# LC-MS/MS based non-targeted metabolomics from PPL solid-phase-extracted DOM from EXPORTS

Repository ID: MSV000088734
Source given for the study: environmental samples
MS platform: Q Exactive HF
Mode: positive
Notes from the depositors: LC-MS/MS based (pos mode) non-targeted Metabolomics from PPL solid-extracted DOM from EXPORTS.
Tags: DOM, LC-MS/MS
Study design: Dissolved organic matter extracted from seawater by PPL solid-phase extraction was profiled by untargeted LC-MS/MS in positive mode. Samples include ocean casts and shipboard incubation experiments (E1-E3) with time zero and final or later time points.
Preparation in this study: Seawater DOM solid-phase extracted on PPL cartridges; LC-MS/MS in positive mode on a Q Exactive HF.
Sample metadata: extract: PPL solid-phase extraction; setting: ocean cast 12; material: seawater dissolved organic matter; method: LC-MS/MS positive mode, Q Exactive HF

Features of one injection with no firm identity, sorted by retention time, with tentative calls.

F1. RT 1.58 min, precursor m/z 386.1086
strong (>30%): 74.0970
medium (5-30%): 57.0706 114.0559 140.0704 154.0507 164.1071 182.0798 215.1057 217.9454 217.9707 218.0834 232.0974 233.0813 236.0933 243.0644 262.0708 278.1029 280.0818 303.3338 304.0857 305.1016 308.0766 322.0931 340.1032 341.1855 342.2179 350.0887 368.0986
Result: Neutral losses: H2O to 368.0986, CH2O2 + H2O to 322.0931. Candidate ion formulas, none certain: C16H20NO10+, score 0.94. The first would be C16H19NO10 as [M+H]+. Under C16H20NO10+: assigned ions: 368.0986 C16H18NO9+, 350.0887 C16H16NO8+, 340.1032 C15H18NO8+, 322.0931 C15H16NO7+, 308.0766 C14H14NO7+, 280.0818 C13H14NO6+, 278.1029 C14H16NO5+, 236.0933 C12H14NO4+, 233.0813 C13H13O4+, 232.0974 C13H14NO3+, 164.1071 C10H14NO+, 154.0507 C7H8NO3+, 140.0704 C7H10NO2+, 114.0559 C5H8NO2+, 74.0970 C4H12N+, 57.0706 C4H9+.

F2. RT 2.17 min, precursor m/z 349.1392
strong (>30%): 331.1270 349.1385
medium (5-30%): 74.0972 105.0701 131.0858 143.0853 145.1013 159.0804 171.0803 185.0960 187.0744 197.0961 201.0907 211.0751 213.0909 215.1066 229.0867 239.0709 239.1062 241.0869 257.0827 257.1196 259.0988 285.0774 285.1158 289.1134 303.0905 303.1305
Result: Small ions: 145.1013 C11H13+, 131.0858 C10H11+, 105.0701 C8H9+.

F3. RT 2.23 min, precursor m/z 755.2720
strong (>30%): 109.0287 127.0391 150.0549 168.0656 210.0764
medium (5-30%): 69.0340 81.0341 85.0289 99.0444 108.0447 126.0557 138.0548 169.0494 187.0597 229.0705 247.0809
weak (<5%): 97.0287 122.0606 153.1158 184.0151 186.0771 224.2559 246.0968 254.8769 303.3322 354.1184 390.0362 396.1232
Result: Ion formula probably C30H47N2O20+. (p = 0.55).
Peak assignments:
  354.1184: C16H20NO8+
  229.0705: C10H13O6+
  210.0764: C10H12NO4+
  187.0597: C8H11O5+
  169.0494: C8H9O4+
  168.0656: C8H10NO3+
  150.0549: C8H8NO2+
  138.0548: C7H8NO2+
  127.0391: C6H7O3+
  126.0557: C6H8NO2+
  122.0606: C7H8NO+
  109.0287: C6H5O2+
  108.0447: C6H6NO+
  99.0444: C5H7O2+
  85.0289: C4H5O2+
  81.0341: C5H5O+
  69.0340: C4H5O+

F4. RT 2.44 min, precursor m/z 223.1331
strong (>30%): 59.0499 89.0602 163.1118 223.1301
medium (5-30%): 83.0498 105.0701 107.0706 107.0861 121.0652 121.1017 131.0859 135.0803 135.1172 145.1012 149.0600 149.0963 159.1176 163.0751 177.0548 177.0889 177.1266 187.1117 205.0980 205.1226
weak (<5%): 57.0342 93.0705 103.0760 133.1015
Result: Neutral losses: H2O to 205.1226, C2H4O2 to 163.1118. Small ions: 163.1118 C11H15O+, 159.1176 C12H15+, 149.0963 C10H13O+, 145.1012 C11H13+, 135.1172 C10H15+, 131.0859 C10H11+, 121.1017 C9H13+, 121.0652 C8H9O+, 107.0861 C8H11+, 105.0701 C8H9+, 89.0602 C4H9O2+, 83.0498 C5H7O+.

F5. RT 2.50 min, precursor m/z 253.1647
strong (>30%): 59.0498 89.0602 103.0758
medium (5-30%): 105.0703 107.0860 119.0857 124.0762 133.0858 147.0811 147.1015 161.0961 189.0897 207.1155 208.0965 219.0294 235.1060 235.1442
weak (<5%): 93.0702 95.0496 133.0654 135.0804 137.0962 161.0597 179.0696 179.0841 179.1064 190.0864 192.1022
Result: Likely 2,5,8,11,14-Pentaoxahexadecan-16-ol, COCCOCCOCCOCCOCCO (C11H24O6, [M+H]+). (p = 0.87).
Chance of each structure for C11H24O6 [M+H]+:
  2,5,8,11,14-Pentaoxahexadecan-16-ol, COCCOCCOCCOCCOCCO 0.87
  other 0.13
Peak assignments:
  147.1015: C7H15O3+ from *CCOCCOCCOC
  137.0962: C9H13O+
  135.0804: C9H11O+
  133.0858: C6H13O3+
  133.0654: C9H9O+
  119.0857: C9H11+
  107.0860: C8H11+
  105.0703: C8H9+
  103.0758: C5H11O2+ from *CCOCCOC
  95.0496: C6H7O+
  93.0702: C7H9+
  89.0602: C4H9O2+
  59.0498: C3H7O+

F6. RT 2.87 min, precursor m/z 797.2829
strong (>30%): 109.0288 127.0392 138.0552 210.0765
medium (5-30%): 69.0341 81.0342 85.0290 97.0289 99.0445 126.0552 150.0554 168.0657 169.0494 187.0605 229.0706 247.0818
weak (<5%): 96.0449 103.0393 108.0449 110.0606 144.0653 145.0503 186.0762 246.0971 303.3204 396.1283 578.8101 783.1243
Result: Ion formula probably C32H49N2O21+. (p = 0.55).
Peak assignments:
  247.0818: C10H15O7+
  246.0971: C10H16NO6+
  229.0706: C10H13O6+
  210.0765: C10H12NO4+
  187.0605: C8H11O5+
  169.0494: C8H9O4+
  168.0657: C8H10NO3+
  150.0554: C8H8NO2+
  138.0552: C7H8NO2+
  127.0392: C6H7O3+
  126.0552: C6H8NO2+
  109.0288: C6H5O2+
  103.0393: C4H7O3+
  99.0445: C5H7O2+
  97.0289: C5H5O2+
  96.0449: C5H6NO+
  85.0290: C4H5O2+
  81.0342: C5H5O+
  69.0341: C4H5O+

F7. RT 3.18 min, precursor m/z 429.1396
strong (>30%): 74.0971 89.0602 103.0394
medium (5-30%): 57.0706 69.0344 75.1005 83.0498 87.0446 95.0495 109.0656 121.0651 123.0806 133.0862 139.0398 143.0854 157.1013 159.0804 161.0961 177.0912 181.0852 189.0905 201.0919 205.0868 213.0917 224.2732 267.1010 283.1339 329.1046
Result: Ion formula probably C19H25O11+. This ion alone may not settle the call. (p = 0.82).
Peak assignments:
  283.1339: C18H19O3+
  213.0917: C14H13O2+
  205.0868: C12H13O3+
  201.0919: C13H13O2+
  177.0912: C11H13O2+
  161.0961: C11H13O+
  159.0804: C11H11O+
  157.1013: C12H13+
  143.0854: C11H11+
  139.0398: C7H7O3+
  133.0862: C6H13O3+
  123.0806: C8H11O+
  121.0651: C8H9O+
  109.0656: C7H9O+
  103.0394: C4H7O3+
  95.0495: C6H7O+
  89.0602: C4H9O2+
  87.0446: C4H7O2+
  83.0498: C5H7O+
  69.0344: C4H5O+
  57.0706: C4H9+

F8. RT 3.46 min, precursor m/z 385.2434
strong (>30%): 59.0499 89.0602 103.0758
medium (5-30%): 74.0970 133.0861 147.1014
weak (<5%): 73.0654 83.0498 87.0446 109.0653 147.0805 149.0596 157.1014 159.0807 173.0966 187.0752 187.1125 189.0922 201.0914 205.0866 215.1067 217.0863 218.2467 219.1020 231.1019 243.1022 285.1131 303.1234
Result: [M+H]+ of C17H36O9; best candidate, uncertain: COCCOCCOCCOCCOCCOCCOCCOCCO. (p = 0.69).
Chance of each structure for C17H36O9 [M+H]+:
  COCCOCCOCCOCCOCCOCCOCCOCCO 0.69
  other 0.31
Peak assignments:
  147.1014: C7H15O3+
  133.0861: C6H13O3+
  103.0758: C5H11O2+
  89.0602: C4H9O2+
  59.0499: C3H7O+

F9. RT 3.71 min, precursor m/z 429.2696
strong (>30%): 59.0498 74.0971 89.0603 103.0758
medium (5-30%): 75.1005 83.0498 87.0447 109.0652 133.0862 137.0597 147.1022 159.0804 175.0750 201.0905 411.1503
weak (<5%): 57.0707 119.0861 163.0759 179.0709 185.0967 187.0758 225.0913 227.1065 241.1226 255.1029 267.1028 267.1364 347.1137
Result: [M+H]+ of C19H40O10; best candidate, uncertain: nonaethylene glycol monomethyl ether, COCCOCCOCCOCCOCCOCCOCCOCCOCCO. Class: Organooxygen compounds. (p = 0.66).
Chance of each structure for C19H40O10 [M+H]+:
  nonaethylene glycol monomethyl ether, COCCOCCOCCOCCOCCOCCOCCOCCOCCO 0.66
  other 0.34
Peak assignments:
  227.1065: C15H15O2+
  187.0758: C12H11O2+
  185.0967: C13H13O+
  179.0709: C10H11O3+
  175.0750: C11H11O2+
  163.0759: C10H11O2+
  159.0804: C11H11O+
  147.1022: C7H15O3+
  137.0597: C8H9O2+
  133.0862: C6H13O3+
  119.0861: C9H11+
  109.0652: C7H9O+
  103.0758: C5H11O2+
  89.0603: C4H9O2+
  87.0447: C4H7O2+
  83.0498: C5H7O+
  59.0498: C3H7O+
  57.0707: C4H9+

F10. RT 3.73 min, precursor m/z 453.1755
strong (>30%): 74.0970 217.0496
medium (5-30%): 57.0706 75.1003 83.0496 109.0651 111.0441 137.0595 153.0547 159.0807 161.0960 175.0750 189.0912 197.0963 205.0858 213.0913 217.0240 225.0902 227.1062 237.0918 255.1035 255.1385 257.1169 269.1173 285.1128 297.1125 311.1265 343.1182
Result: Ion formula probably C22H29O10+. (p = 0.58).
Peak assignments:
  343.1182: C19H19O6+
  285.1128: C17H17O4+
  269.1173: C17H17O3+
  255.1385: C17H19O2+
  237.0918: C16H13O2+
  217.0496: C12H9O4+
  213.0913: C14H13O2+
  205.0858: C12H13O3+
  197.0963: C14H13O+
  189.0912: C12H13O2+
  175.0750: C11H11O2+
  161.0960: C11H13O+
  159.0807: C11H11O+
  153.0547: C8H9O3+
  137.0595: C8H9O2+
  111.0441: C6H7O2+
  109.0651: C7H9O+
  83.0496: C5H7O+
  57.0706: C4H9+

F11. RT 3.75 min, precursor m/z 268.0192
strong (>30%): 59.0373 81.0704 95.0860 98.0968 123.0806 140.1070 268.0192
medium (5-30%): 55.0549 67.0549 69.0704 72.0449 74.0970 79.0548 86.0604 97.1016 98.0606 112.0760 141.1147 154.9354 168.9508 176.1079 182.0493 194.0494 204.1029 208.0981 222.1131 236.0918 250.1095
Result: Small ions: 67.0549 C5H7+.

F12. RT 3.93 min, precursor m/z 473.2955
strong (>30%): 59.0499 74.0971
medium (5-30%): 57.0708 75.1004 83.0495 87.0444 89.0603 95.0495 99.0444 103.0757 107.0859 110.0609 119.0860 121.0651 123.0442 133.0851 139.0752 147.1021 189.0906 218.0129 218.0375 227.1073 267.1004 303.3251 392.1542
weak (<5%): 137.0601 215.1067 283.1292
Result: C21H45O11+; most likely C21H44O11 as [M+H]+. No structure assigned. Much of the strong signal is not assigned to this ion.

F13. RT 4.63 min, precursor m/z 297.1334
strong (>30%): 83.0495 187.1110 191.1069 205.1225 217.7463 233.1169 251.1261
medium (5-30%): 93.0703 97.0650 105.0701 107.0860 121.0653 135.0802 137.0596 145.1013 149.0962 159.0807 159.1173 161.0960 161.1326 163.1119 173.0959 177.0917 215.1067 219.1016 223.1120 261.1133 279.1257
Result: C15H21O6+; most likely C15H20O6 as [M+H]+. No structure assigned. (p = 0.96).
Peak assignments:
  261.1133: C15H17O4+ (loss of 2 H2O)
  219.1016: C13H15O3+ (loss of C2H6O3)
  215.1067: C14H15O2+ (loss of CH6O4)
  205.1225: C13H17O2+ (loss of C2H4O4)
  191.1069: C12H15O2+
  177.0917: C11H13O2+
  173.0959: C12H13O+
  163.1119: C11H15O+
  161.1326: C12H17+
  161.0960: C11H13O+
  159.1173: C12H15+
  159.0807: C11H11O+
  149.0962: C10H13O+
  145.1013: C11H13+
  137.0596: C8H9O2+
  135.0802: C9H11O+
  121.0653: C8H9O+
  107.0860: C8H11+
  105.0701: C8H9+
  97.0650: C6H9O+
  93.0703: C7H9+
  83.0495: C5H7O+

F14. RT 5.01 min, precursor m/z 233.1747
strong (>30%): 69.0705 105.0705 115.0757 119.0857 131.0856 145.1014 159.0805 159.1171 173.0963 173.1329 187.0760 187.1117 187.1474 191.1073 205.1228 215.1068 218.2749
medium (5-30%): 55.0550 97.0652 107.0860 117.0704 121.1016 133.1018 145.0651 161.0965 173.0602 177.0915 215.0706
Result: Small ions: 115.0757 C6H11O2+, 69.0705 C5H9+.

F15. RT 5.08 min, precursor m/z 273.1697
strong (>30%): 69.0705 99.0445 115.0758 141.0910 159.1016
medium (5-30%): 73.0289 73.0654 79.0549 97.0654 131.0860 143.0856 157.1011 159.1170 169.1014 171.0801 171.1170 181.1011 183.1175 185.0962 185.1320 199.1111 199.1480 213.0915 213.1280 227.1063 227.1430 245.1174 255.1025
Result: Ion formula probably C14H25O5+. (p = 0.77).
Peak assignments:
  185.0962: C13H13O+ (loss of CH12O4)
  183.1175: C14H15+ (loss of H10O5)
  171.1170: C13H15+
  171.0801: C12H11O+
  169.1014: C13H13+
  159.1170: C12H15+
  159.1016: C8H15O3+
  157.1011: C12H13+
  143.0856: C11H11+
  141.0910: C8H13O2+
  131.0860: C10H11+
  115.0758: C6H11O2+
  99.0445: C5H7O2+
  97.0654: C6H9O+
  79.0549: C6H7+
  73.0654: C4H9O+
  73.0289: C3H5O2+
  69.0705: C5H9+

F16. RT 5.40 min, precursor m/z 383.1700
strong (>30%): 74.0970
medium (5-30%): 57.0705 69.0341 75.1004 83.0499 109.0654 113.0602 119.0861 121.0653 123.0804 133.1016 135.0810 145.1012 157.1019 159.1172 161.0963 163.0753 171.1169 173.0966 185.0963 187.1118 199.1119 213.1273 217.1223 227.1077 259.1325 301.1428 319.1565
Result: Ion formula probably C19H27O8+. (p = 0.60).
Chance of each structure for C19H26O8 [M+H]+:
  Spathulin, C=C1C(=O)OC2C(OC(C)=O)C(C)C3C(O)CC(O)C3(C)C(OC(C)=O)C12 0.14
  CC(=O)OC1CC2C(=O)C1(C)C(OC(C)=O)C1C(CC2(C)O)OC(=O)C1C 0.06
  other 0.80
Peak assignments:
  217.1223: C14H17O2+
  213.1273: C15H17O+
  199.1119: C14H15O+
  187.1118: C13H15O+
  185.0963: C13H13O+
  173.0966: C12H13O+
  171.1169: C13H15+
  163.0753: C10H11O2+
  161.0963: C11H13O+
  159.1172: C12H15+
  157.1019: C12H13+
  145.1012: C11H13+
  135.0810: C9H11O+
  133.1016: C10H13+
  123.0804: C8H11O+
  121.0653: C8H9O+
  119.0861: C9H11+
  113.0602: C6H9O2+
  109.0654: C7H9O+
  83.0499: C5H7O+
  69.0341: C4H5O+
  57.0705: C4H9+

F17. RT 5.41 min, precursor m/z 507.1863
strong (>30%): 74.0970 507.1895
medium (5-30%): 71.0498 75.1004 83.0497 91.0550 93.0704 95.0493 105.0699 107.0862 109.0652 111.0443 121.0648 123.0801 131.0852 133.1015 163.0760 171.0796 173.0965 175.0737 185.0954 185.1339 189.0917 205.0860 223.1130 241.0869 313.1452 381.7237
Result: Small ions: 133.1015 C10H13+, 121.0648 C8H9O+, 111.0443 C6H7O2+, 109.0652 C7H9O+, 107.0862 C8H11+, 105.0699 C8H9+, 95.0493 C6H7O+, 93.0704 C7H9+, 83.0497 C5H7O+, 74.0970 C4H12N+, 71.0498 C4H7O+.

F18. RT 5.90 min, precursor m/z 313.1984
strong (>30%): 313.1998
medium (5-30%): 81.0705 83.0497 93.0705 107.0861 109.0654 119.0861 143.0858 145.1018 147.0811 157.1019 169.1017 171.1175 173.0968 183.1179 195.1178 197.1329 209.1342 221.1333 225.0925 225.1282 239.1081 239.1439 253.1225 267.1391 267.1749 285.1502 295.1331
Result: Small ions: 171.1175 C13H15+, 169.1017 C13H13+, 157.1019 C12H13+, 145.1018 C11H13+, 143.0858 C11H11+, 119.0861 C9H11+, 109.0654 C7H9O+, 107.0861 C8H11+, 93.0705 C7H9+, 83.0497 C5H7O+, 81.0705 C6H9+.

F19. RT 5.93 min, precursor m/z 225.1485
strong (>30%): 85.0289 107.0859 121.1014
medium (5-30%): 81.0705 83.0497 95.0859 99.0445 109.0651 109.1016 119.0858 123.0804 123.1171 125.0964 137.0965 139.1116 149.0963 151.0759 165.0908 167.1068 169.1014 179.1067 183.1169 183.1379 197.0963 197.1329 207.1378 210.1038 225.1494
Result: C13H21O3+; most likely C13H20O3 as [M+H]+. No structure assigned. (p = 0.78).
Peak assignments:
  225.1494: precursor
  207.1378: C13H19O2+ (loss of H2O)
  183.1379: C11H19O2+ (loss of C2H2O)
  179.1067: C11H15O2+ (loss of C2H6O)
  167.1068: C10H15O2+ (loss of C3H6O)
  165.0908: C10H13O2+ (loss of C3H8O)
  151.0759: C9H11O2+ (loss of C4H10O)
  149.0963: C10H13O+ (loss of C3H8O2)
  139.1116: C9H15O+ (loss of C4H6O2)
  137.0965: C9H13O+ (loss of C4H8O2)
  125.0964: C8H13O+
  123.1171: C9H15+
  123.0804: C8H11O+
  121.1014: C9H13+
  119.0858: C9H11+
  109.1016: C8H13+
  109.0651: C7H9O+
  107.0859: C8H11+
  99.0445: C5H7O2+
  95.0859: C7H11+
  85.0289: C4H5O2+
  83.0497: C5H7O+
  81.0705: C6H9+
